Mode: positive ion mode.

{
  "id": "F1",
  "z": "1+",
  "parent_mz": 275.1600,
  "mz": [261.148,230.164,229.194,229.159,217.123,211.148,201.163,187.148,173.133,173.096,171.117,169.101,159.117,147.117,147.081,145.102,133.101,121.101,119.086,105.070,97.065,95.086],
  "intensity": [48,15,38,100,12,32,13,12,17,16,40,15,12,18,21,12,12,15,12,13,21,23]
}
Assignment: By mass alone: 173.133 C13H17+, 159.117 C12H15+, 147.117 C11H15+, 145.102 C11H13+, 133.101 C10H13+, 119.086 C9H11+, 105.070 C8H9+, 97.065 C6H9O+, 95.086 C7H11+. Elutes at 5.8 min.

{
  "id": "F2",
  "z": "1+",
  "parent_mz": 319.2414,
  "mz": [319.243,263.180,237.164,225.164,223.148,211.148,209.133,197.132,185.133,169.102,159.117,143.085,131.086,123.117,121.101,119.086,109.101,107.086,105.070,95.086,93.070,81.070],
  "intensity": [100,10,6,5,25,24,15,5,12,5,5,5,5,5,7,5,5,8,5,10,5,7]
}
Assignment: Best ion formula, uncertain: C24H31+. (p = 0.72). Elutes at 5.8 min.
Peaks: 319.243: C24H31+ (precursor) | 263.180: C20H23+ | 237.164: C18H21+ | 225.164: C17H21+ | 223.148: C17H19+ | 211.148: C16H19+ | 209.133: C16H17+ | 197.132: C15H17+ | 185.133: C14H17+ | 169.102: C13H13+ | 159.117: C12H15+ | 143.085: C11H11+ | 131.086: C10H11+ | 123.117: C9H15+ | 121.101: C9H13+ | 119.086: C9H11+ | 109.101: C8H13+ | 107.086: C8H11+ | 105.070: C8H9+ | 95.086: C7H11+ | 93.070: C7H9+ | 81.070: C6H9+

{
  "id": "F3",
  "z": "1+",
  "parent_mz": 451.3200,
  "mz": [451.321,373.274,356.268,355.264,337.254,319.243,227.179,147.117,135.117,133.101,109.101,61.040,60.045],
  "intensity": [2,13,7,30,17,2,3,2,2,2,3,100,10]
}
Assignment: Neutral losses: C6H6 to 373.274. By mass alone: 60.045 C2H6NO+. Elutes at 5.8 min.

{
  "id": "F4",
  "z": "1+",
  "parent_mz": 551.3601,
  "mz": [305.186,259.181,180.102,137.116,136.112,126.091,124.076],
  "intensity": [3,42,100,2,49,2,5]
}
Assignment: Candidate ion formulas, none certain: C30H52N2O5P+, score 0.77. If right, neutral C30H51N2O5P, [M+H]+. If C30H52N2O5P+: main product ions: 259.181 C16H23N2O+, 180.102 C10H14NO2+, 136.112 C9H14N+, 124.076 C7H10NO+. Elutes at 5.8 min.

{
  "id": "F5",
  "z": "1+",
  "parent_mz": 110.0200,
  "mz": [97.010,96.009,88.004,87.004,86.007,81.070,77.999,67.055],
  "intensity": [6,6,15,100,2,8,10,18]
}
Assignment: No annotation. Elutes at 5.9 min.

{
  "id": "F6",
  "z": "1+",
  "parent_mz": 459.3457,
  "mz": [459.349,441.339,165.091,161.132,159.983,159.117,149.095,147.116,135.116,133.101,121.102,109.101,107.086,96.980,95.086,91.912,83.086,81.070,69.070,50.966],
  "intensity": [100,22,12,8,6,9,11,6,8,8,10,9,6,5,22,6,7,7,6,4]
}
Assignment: The ion is C29H47O4+. Likely class: Steroids and steroid derivatives. (p = 0.96). Elutes at 5.9 min.
Peaks: 459.349: C29H47O4+ (precursor) | 165.091: C10H13O2+ | 161.132: C12H17+ | 159.117: C12H15+ | 149.095: C10H13O+ | 135.116: C10H15+ | 133.101: C10H13+ | 121.102: C9H13+ | 109.101: C8H13+ | 107.086: C8H11+ | 95.086: C7H11+ | 83.086: C6H11+ | 81.070: C6H9+ | 69.070: C5H9+
Possible structures for C29H46O4 [M+H]+ (probability): 0.15 CC(C)CCCC(C)C1CCC2C3C(=O)C=C4CC(O)(CC(=O)O)CCC4(C)C3CCC12C | 0.85 not listed

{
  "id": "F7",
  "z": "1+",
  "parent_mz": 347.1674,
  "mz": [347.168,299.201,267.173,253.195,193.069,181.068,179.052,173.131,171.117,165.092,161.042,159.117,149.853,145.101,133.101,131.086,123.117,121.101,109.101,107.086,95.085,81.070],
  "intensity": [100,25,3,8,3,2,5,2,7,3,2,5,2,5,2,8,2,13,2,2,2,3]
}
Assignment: Best ion formula, uncertain: C20H27O3S+. (p = 0.52). Elutes at 5.9 min.
Peaks: 347.168: C20H27O3S+ (precursor) | 299.201: C20H27O2+ | 253.195: C19H25+ | 193.069: C11H13OS+ | 181.068: C10H13OS+ | 179.052: C10H11OS+ | 171.117: C13H15+ | 165.092: C10H13O2+ | 161.042: C10H9S+ | 159.117: C12H15+ | 145.101: C11H13+ | 133.101: C10H13+ | 131.086: C10H11+ | 123.117: C9H15+ | 121.101: C9H13+ | 109.101: C8H13+ | 107.086: C8H11+ | 95.085: C7H11+ | 81.070: C6H9+

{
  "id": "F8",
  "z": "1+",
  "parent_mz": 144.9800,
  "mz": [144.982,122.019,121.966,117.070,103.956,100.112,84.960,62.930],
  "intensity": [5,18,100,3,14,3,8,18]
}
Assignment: Reads as inorganic or metal-containing ion. (p = 0.80). Elutes at 5.9 min.

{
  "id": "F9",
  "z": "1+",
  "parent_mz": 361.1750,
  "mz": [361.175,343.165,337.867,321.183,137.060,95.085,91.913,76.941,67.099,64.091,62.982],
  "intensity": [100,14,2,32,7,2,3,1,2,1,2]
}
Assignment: Neutral losses: H2O to 343.165. By mass alone: 137.060 C8H9O2+, 95.085 C7H11+. Candidate ion formulas, none certain: C15H31NaO6P+, score 0.11. Elutes at 5.9 min.

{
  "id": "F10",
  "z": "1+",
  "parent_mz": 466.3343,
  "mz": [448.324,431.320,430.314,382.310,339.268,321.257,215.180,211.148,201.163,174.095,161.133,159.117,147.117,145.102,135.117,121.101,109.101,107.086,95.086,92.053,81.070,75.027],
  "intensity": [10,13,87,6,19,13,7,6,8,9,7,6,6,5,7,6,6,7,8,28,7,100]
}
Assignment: [M+H]+ of C27H47NO3S; a weak lead is CSCCNC(=O)CCC(C)C1CCC2C3CCC4CC(O)CCC4(C)C3CC(O)C12C or something close to it. Likely class: Steroids and steroid derivatives. (p = 0.52). Elutes at 6.0 min.
Peaks: 448.324: C27H46NO2S+ | 430.314: C27H44NOS+ | 382.310: C26H40NO+ | 339.268: C24H35O+ | 321.257: C24H33+ | 215.180: C16H23+ | 211.148: C16H19+ | 201.163: C15H21+ | 174.095: C8H16NOS+ | 161.133: C12H17+ | 159.117: C12H15+ | 147.117: C11H15+ | 145.102: C11H13+ | 135.117: C10H15+ | 121.101: C9H13+ | 109.101: C8H13+ | 107.086: C8H11+ | 95.086: C7H11+ | 92.053: C3H10NS+ | 81.070: C6H9+ | 75.027: C3H7S+
Possible structures for C27H47NO3S [M+H]+ (probability): 0.30 CSCCNC(=O)CCC(C)C1CCC2C3CCC4CC(O)CCC4(C)C3CC(O)C12C | 0.19 CSCCNC(=O)CCC(C)C1CCC2C3C(O)CC4CC(O)CCC4(C)C3CCC12C | 0.51 not listed

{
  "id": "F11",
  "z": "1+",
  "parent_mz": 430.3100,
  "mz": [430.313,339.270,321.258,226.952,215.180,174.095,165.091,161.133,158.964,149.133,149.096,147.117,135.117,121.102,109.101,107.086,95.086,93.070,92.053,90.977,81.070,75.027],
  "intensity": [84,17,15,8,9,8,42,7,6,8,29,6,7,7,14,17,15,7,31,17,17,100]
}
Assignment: By mass alone: 165.091 C10H13O2+, 161.133 C12H17+, 149.133 C11H17+, 149.096 C10H13O+, 147.117 C11H15+, 135.117 C10H15+, 109.101 C8H13+, 107.086 C8H11+, 95.086 C7H11+, 93.070 C7H9+, 81.070 C6H9+. Candidate ion formulas, none certain: C22H44N3O3S+, score 0.10. Elutes at 6.0 min.

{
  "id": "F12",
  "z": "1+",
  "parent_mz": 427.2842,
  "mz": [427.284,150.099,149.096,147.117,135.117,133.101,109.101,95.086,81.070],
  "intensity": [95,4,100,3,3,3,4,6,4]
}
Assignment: Best ion formula, uncertain: C27H39O4+. (p = 0.73). Elutes at 6.0 min.
Peaks: 427.284: C27H39O4+ (precursor) | 149.096: C10H13O+ | 95.086: C7H11+

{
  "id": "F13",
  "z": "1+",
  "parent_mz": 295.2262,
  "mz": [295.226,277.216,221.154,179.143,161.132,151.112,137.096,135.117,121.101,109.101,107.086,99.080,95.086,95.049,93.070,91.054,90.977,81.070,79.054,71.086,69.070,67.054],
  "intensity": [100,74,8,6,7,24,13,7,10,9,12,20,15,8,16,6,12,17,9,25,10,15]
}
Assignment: C18H31O3+; most likely C18H30O3 as [M+H]+. No structure assigned. Likely class: Fatty Acyls. (p = 0.96). Elutes at 6.0 min.
Peaks: 295.226: C18H31O3+ (precursor) | 277.216: C18H29O2+ | 221.154: C14H21O2+ | 179.143: C12H19O+ | 161.132: C12H17+ | 151.112: C10H15O+ | 137.096: C9H13O+ | 135.117: C10H15+ | 121.101: C9H13+ | 109.101: C8H13+ | 107.086: C8H11+ | 99.080: C6H11O+ | 95.086: C7H11+ | 95.049: C6H7O+ | 93.070: C7H9+ | 91.054: C7H7+ | 81.070: C6H9+ | 79.054: C6H7+ | 71.086: C5H11+ | 69.070: C5H9+ | 67.054: C5H7+

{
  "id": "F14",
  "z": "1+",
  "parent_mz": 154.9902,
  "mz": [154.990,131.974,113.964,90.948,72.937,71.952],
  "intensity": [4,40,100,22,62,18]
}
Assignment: Reads as inorganic or metal-containing ion. (p = 0.80). Elutes at 6.0 min.

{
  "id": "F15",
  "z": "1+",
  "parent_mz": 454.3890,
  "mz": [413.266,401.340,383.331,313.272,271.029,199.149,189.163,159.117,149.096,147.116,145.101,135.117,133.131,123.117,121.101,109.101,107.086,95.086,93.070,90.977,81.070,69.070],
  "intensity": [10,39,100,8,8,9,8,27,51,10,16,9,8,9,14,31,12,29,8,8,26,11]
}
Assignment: [M+NH4]+ of C27H48O4; a weak lead is 5beta-cholestane-3alpha,7alpha,12alpha,26-tetrol, CC(CO)CCCC(C)C1CCC2C3C(O)CC4CC(O)CCC4(C)C3CC(O)C12C or something close to it. Likely class: Steroids and steroid derivatives. (p = 0.55). Elutes at 6.0 min.
Peaks: 383.331: C27H43O+ | 199.149: C15H19+ | 159.117: C12H15+ | 149.096: C10H13O+ | 147.116: C11H15+ | 145.101: C11H13+ | 135.117: C10H15+ | 123.117: C9H15+ | 121.101: C9H13+ | 109.101: C8H13+ | 107.086: C8H11+ | 95.086: C7H11+ | 93.070: C7H9+ | 81.070: C6H9+ | 69.070: C5H9+
Possible structures for C27H48O4 [M+NH4]+ (probability): 0.14 5beta-cholestane-3alpha,7alpha,12alpha,26-tetrol, CC(CO)CCCC(C)C1CCC2C3C(O)CC4CC(O)CCC4(C)C3CC(O)C12C | 0.06 5beta-Cholestane-3alpha,7alpha,12alpha,23-tetrol, CC(C)CC(O)CC(C)C1CCC2C3C(O)CC4CC(O)CCC4(C)C3CC(O)C12C | 0.05 5beta-cholestane-3alpha,7alpha,12alpha,24-tetrol, CC(C)C(O)CCC(C)C1CCC2C3C(O)CC4CC(O)CCC4(C)C3CC(O)C12C | 0.04 CCC1C(O)C2C(CC(O)C3(C)C(C(C)CC(C)CO)CCC23)C2(C)CCC(O)CC12 | 0.03 Cholestane-3,7,12,25-tetrol, CC(CCCC(C)(C)O)C1CCC2C3C(O)CC4CC(O)CCC4(C)C3CC(O)C12C | 0.68 not listed

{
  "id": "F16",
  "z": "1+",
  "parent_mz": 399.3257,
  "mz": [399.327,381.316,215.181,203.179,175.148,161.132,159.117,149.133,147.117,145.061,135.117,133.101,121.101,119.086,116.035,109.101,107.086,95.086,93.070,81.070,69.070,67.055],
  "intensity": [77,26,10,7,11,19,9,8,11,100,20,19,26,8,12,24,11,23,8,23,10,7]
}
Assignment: The ion is C27H43O2+. Likely class: Steroids and steroid derivatives. (p = 1.00). Elutes at 6.0 min.
Peaks: 399.327: C27H43O2+ (precursor) | 381.316: C27H41O+ | 215.181: C16H23+ | 203.179: C15H23+ | 175.148: C13H19+ | 161.132: C12H17+ | 159.117: C12H15+ | 149.133: C11H17+ | 147.117: C11H15+ | 135.117: C10H15+ | 133.101: C10H13+ | 121.101: C9H13+ | 119.086: C9H11+ | 109.101: C8H13+ | 107.086: C8H11+ | 95.086: C7H11+ | 93.070: C7H9+ | 81.070: C6H9+ | 69.070: C5H9+ | 67.055: C5H7+

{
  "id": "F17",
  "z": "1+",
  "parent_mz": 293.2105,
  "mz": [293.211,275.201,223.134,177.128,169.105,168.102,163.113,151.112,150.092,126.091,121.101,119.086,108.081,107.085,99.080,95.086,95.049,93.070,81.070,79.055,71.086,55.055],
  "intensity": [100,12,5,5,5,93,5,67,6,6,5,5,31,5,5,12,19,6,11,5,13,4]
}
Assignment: The ion is C18H29O3+. (p = 1.00). Elutes at 6.0 min.
Peaks: 293.211: C18H29O3+ (precursor) | 275.201: C18H27O2+ | 223.134: C13H19O3+ | 177.128: C12H17O+ | 163.113: C11H15O+ | 151.112: C10H15O+ | 121.101: C9H13+ | 119.086: C9H11+ | 107.085: C8H11+ | 99.080: C6H11O+ | 95.086: C7H11+ | 95.049: C6H7O+ | 93.070: C7H9+ | 81.070: C6H9+ | 79.055: C6H7+ | 71.086: C5H11+ | 55.055: C4H7+

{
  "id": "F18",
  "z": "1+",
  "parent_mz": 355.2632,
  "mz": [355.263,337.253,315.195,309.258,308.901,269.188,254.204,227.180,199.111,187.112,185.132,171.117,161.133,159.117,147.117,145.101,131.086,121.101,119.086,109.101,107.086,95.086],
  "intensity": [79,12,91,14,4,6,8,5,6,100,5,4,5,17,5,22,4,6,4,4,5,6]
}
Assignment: C24H35O2+; most likely C24H38O4 as [M+H-2H2O]+. No structure assigned. A better scan would help confirm this. (p = 0.77). Elutes at 6.0 min.
Peaks: 355.263: C24H35O2+ (precursor) | 337.253: C24H33O+ | 309.258: C23H33+ | 227.180: C17H23+ | 199.111: C14H15O+ | 187.112: C13H15O+ | 185.132: C14H17+ | 171.117: C13H15+ | 161.133: C12H17+ | 159.117: C12H15+ | 147.117: C11H15+ | 145.101: C11H13+ | 131.086: C10H11+ | 121.101: C9H13+ | 119.086: C9H11+ | 109.101: C8H13+ | 107.086: C8H11+ | 95.086: C7H11+

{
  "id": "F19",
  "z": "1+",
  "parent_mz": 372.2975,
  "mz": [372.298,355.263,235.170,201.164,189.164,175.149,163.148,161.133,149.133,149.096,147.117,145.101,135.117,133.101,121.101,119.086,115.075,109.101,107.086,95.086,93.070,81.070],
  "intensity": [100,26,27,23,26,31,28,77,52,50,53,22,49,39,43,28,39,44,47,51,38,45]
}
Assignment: Best ion formula, uncertain: C25H39O2+. The selected precursor is its M+1 isotope peak. (p = 0.71). Elutes at 6.1 min.

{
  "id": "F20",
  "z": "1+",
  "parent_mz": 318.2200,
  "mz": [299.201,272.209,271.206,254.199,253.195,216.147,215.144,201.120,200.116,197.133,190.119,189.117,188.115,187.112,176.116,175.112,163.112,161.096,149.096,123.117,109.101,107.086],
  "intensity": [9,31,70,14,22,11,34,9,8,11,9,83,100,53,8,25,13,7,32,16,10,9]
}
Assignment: By mass alone: 123.117 C9H15+, 109.101 C8H13+, 107.086 C8H11+. Elutes at 6.1 min.

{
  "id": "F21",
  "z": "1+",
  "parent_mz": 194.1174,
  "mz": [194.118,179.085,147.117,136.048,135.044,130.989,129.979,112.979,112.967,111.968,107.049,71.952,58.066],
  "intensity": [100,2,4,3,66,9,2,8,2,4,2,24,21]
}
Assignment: C11H16NO2+; most likely C11H16NO2 as [M]+. No structure assigned. (p = 0.81). Elutes at 6.1 min.
Peaks: 194.118: C11H16NO2+ (precursor) | 135.044: C8H7O2+ | 58.066: C3H8N+
Possible structures for C11H16NO2 [M]+ (probability): 0.48 (4-carboxyphenyl)methyl-trimethylazanium, C[N+](C)(C)Cc1ccc(C(=O)O)cc1 | 0.03 (3-carboxyphenyl)methyl-trimethylazanium, C[N+](C)(C)Cc1cccc(C(=O)O)c1 | 0.49 not listed

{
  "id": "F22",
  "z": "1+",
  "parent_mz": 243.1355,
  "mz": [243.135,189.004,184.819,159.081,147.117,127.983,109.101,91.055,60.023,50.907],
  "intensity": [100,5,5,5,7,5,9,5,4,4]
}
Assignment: C14H20NaO2+; most likely C14H20O2 as [M+Na]+. No structure assigned. Another ion of the same compound would help confirm this. (p = 0.72). Elutes at 6.1 min.
Peaks: 243.135: C14H20NaO2+ (precursor) | 159.081: C11H11O+ | 147.117: C11H15+ | 109.101: C8H13+ | 91.055: C7H7+

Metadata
Organism or sample type: Rattus norvegicus
Mass spectrometer: Q Exactive
Preparation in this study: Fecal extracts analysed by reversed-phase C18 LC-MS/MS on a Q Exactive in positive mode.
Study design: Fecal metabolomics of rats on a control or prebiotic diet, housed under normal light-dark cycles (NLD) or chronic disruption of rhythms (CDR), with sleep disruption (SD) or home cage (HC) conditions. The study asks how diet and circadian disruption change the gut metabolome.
Material: feces
Treatment: control diet
Setting: normal light-dark cycle
Title: ONR Primary - Rat - fecal
Tags: ONR, Stool, metabolomics, sleep, GNPS
